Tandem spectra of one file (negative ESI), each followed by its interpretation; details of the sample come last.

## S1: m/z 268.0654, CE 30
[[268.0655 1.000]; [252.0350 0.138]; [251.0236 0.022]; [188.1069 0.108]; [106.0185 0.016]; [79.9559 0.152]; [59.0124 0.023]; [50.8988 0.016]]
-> Ion formula probably C12H14NO4S-. tR 9.4 min.
Peaks: 268.0655 = C12H14NO4S- precursor; 188.1069 = C12H14NO- (loss of SO3); 59.0124 = C2H3O2-
Structure candidates for C12H15NO4S [M-H]-, most likely first: CC1=CC(C)(C)Nc2ccc(OS(=O)(=O)O)cc21 (in silico) (15%); other (85%)

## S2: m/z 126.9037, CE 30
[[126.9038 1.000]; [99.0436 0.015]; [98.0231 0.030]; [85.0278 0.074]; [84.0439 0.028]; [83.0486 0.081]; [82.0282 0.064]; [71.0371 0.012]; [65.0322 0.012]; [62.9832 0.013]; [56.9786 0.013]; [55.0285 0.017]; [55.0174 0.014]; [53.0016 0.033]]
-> No formula scored well. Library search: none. The spectrum may be mixed. tR 9.5 min.

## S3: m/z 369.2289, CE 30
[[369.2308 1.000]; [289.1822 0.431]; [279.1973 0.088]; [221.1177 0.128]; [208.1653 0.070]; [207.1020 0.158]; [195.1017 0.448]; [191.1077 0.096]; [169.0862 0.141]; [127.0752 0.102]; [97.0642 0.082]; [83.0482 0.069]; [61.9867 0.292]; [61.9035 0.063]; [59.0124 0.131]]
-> By mass alone: 59.0124 C2H3O2-. Formula candidates: C19H34N2O3P- (90% of fragment height). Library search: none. tR 9.4 min.

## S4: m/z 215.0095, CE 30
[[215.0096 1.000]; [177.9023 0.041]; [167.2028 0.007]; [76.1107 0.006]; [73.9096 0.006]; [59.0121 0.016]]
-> Reads as inorganic or metal-containing ion. This scan alone may not settle the call. tR 9.5 min.

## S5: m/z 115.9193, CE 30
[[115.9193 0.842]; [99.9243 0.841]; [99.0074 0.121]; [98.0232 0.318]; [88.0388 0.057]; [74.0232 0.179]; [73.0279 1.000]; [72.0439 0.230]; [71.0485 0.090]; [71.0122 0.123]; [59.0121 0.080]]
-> No formula scored well. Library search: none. The spectrum may be mixed. tR 9.3 min.

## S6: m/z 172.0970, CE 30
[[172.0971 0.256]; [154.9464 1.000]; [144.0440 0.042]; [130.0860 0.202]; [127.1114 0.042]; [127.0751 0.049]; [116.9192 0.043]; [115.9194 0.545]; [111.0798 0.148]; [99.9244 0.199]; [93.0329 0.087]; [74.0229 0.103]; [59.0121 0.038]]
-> Likely formula C8H15NO3 ([M-H]-, ion C8H14NO3-). Much of the strong signal is not assigned to this ion. The spectrum may be mixed. tR 9.4 min.

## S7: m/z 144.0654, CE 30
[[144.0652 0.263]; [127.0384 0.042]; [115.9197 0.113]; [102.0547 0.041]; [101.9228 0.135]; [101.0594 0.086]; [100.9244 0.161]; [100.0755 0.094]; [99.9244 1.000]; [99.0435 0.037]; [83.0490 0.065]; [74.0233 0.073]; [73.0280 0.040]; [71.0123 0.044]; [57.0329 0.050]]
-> Ion formula C6H10NO3-; adduct and structure open. Much of the strong signal is not assigned to this ion. The spectrum may be mixed. tR 9.5 min.

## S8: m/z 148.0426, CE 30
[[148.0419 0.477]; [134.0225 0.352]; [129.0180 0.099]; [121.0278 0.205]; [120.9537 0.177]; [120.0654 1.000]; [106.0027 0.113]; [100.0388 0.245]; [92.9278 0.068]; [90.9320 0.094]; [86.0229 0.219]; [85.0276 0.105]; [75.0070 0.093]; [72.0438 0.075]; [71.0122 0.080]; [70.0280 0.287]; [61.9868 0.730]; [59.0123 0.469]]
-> Neutral losses: CH4S to 100.0388. By mass alone: 86.0229 C3H4NO2-, 72.0438 C3H6NO-, 71.0122 C3H3O2-, 70.0280 C3H4NO-, 59.0123 C2H3O2-. No formula scored well. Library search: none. tR 9.4 min.

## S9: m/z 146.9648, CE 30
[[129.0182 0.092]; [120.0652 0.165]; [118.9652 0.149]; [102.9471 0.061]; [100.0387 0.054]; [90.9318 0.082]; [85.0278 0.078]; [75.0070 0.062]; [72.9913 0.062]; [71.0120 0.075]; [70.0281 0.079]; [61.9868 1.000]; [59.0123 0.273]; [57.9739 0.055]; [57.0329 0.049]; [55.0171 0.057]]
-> No formula scored well. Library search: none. The spectrum may be mixed. tR 9.3 min.

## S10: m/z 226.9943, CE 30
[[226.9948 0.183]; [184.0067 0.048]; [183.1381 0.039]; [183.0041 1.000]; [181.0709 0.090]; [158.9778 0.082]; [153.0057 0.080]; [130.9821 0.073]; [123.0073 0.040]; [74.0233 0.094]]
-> Tentatively 3,5-Dinitrosalicylic acid, O=C(O)c1cc([N+](=O)[O-])cc([N+](=O)[O-])c1O (C7H4N2O7, [M-H]-). tR 9.4 min.
Structure candidates for C7H4N2O7 [M-H]-, most likely first: 3,5-Dinitrosalicylic acid, O=C(O)c1cc([N+](=O)[O-])cc([N+](=O)[O-])c1O (52%); 4-hydroxy-2,6-dinitrobenzoic acid, O=C(O)c1c([N+](=O)[O-])cc(O)cc1[N+](=O)[O-] (7%); 4-hydroxy-3,5-dinitrobenzoic acid, O=C(O)c1cc([N+](=O)[O-])c(O)c([N+](=O)[O-])c1 (5%); 2-hydroxy-4,5-dinitrobenzoic acid, O=C(O)c1cc([N+](=O)[O-])c([N+](=O)[O-])cc1O (5%); 6-hydroxy-2,3-dinitrobenzoic acid, O=C(O)c1c(O)ccc([N+](=O)[O-])c1[N+](=O)[O-] (4%); other (27%)

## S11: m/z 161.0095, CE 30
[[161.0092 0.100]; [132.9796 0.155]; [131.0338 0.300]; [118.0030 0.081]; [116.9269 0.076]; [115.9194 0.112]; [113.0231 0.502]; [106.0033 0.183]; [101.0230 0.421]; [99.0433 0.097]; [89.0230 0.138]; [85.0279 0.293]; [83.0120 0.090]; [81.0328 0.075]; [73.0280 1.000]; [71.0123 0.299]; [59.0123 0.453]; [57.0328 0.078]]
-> Formula candidates: C5H5O6- (64% of fragment height). Under C5H5O6-: peaks explained: 89.0230 C3H5O3-, 83.0120 C4H3O2-, 73.0280 C3H5O2-, 71.0123 C3H3O2-, 59.0123 C2H3O2-. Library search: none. The spectrum may be mixed. tR 9.5 min.

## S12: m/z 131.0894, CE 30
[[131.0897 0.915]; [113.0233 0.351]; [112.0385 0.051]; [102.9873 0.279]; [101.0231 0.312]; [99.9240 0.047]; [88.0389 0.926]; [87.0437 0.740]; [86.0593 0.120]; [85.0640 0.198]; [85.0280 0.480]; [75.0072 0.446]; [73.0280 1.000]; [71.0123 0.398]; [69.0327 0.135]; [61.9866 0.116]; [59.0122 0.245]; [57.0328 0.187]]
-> Ion formula probably C6H12NO2-. The selected precursor is its M+1 isotope peak. The spectrum may be mixed. tR 9.5 min.

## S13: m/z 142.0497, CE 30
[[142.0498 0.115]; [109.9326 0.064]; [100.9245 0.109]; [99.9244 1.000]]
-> Reads as inorganic or metal-containing ion. The spectrum may be mixed. tR 9.4 min.

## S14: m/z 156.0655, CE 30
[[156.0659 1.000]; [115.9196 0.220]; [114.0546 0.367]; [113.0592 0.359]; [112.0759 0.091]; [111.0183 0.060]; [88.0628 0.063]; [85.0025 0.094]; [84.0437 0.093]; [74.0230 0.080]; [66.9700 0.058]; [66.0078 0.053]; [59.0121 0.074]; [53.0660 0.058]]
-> Ion formula probably C7H10NO3-. tR 9.4 min.
Peaks: 156.0659 = C7H10NO3- precursor; 114.0546 = C5H8NO2- (loss of C2H2O); 113.0592 = C6H9O2- (loss of HNCO); 112.0759 = C6H10NO- (loss of CO2); 84.0437 = C4H6NO- (loss of C3H4O2); 74.0230 = C2H4NO2- (loss of C5H6O); 59.0121 = C2H3O2- (loss of C5H7NO)

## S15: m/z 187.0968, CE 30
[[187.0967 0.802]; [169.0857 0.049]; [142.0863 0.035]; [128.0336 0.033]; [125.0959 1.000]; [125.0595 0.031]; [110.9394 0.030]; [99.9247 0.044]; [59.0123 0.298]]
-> Tentatively Azelaic acid, O=C(O)CCCCCCCC(=O)O (C9H16O4, [M-H]-). tR 9.4 min.
Peaks: 187.0967 = C9H15O4- precursor; 169.0857 = C9H13O3- (loss of H2O); 125.0959 = C8H13O- (loss of CH2O3); 59.0123 = C2H3O2-
Structure candidates for C9H16O4 [M-H]-, most likely first: Azelaic acid, O=C(O)CCCCCCCC(=O)O (54%); 3-ethylheptanedioic acid, CCC(CCCC(=O)O)CC(=O)O (6%); 3,4-dimethylheptanedioic acid, CC(CCC(=O)O)C(C)CC(=O)O (5%); other (35%)

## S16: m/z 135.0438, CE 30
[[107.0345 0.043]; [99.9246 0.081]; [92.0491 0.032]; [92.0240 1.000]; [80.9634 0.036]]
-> Likely formula C8H8O2 ([M-H]-, ion C8H7O2-). The spectrum may be mixed. tR 9.4 min.
Structure candidates for C8H8O2 [M-H]-, most likely first: Phenylacetic acid, O=C(O)Cc1ccccc1 (12%); 4-Hydroxyacetophenone, CC(=O)c1ccc(O)cc1 (7%); 3-Hydroxyacetophenone, CC(=O)c1cccc(O)c1 (6%); CC(O)=C1C=CC=CC1=O (4%); 4-Methylbenzoic acid, Cc1ccc(C(=O)O)cc1 (3%); other (68%)

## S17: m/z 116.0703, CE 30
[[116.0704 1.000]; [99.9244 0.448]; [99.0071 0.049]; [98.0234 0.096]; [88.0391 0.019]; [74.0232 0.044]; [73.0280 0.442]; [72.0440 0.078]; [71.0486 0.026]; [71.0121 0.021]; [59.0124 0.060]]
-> Likely formula C5H11NO2 ([M-H]-, ion C5H10NO2-). tR 9.4 min.

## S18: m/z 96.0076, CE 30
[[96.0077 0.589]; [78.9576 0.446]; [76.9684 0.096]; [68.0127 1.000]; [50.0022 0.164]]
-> Neutral losses: CO to 68.0127, CH2O2 to 50.0022. By mass alone: 68.0127 C3H2NO-. No formula scored well. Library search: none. tR 9.3 min.

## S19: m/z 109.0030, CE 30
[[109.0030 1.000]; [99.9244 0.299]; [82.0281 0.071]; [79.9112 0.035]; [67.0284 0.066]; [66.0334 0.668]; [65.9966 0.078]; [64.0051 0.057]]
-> Ion formula probably C4HN2O2-. May be an in-source fragment. tR 9.4 min.

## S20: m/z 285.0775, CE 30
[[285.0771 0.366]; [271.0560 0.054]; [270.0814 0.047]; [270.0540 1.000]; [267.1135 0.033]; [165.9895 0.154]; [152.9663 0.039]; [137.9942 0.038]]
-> Likely iron adduct ion: FeC13H20NONa-. tR 9.5 min.

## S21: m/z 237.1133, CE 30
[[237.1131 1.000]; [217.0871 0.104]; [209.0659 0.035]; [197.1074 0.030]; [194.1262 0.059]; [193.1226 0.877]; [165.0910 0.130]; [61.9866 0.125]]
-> Ion formula C13H17O4-; adduct and structure open. Class: Phenylpropanoic acids. This scan alone may not settle the call. tR 9.5 min.
Peaks: 237.1131 = C13H17O4- precursor; 193.1226 = C12H17O2- (loss of CO2); 165.0910 = C10H13O2- (loss of C3H4O2)

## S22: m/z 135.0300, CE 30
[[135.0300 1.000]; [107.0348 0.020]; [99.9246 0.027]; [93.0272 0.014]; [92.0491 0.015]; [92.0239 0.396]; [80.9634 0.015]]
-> Ion formula C5H3N4O-; adduct and structure open. This scan alone may not settle the call. The spectrum may be mixed. tR 9.5 min.
Peaks: 135.0300 = C5H3N4O- precursor; 107.0348 = C4H3N4- (loss of CO); 92.0239 = C4H2N3- (loss of HNCO)

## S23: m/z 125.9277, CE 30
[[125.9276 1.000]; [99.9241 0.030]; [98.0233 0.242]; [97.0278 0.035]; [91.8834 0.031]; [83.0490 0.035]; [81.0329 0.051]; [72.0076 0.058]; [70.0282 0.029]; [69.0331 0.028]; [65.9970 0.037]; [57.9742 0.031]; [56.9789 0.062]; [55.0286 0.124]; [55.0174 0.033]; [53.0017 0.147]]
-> No formula scored well. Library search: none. The spectrum may be mixed. tR 9.5 min.

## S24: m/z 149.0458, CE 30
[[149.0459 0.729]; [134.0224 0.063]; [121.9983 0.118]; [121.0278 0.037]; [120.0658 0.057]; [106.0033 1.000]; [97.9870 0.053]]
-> Ion formula C5H9O5-; adduct and structure open. This ion alone may not settle the call. Much of the strong signal is not assigned to this ion. tR 9.4 min.

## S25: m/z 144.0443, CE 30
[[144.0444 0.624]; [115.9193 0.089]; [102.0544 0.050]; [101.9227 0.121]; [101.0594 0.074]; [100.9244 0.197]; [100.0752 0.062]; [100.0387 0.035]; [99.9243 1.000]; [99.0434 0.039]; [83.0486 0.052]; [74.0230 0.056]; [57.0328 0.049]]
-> No formula scored well. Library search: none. The spectrum may be mixed. tR 9.5 min.

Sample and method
Organism: Mus musculus
MS platform: Thermo Q Exactive Orbitrap
Preparation in this study: 20 mg kidney homogenized in cold methanol with 2-chlorophenylalanine, filtered; HSS T3 reversed-phase UPLC, Q Exactive Orbitrap, positive and negative modes.
Material: kidney
Treatment: unilateral ischemia-reperfusion (UIR)
Method: negative mode
Time: day 21 after surgery
Strain: C57BL/6
Project: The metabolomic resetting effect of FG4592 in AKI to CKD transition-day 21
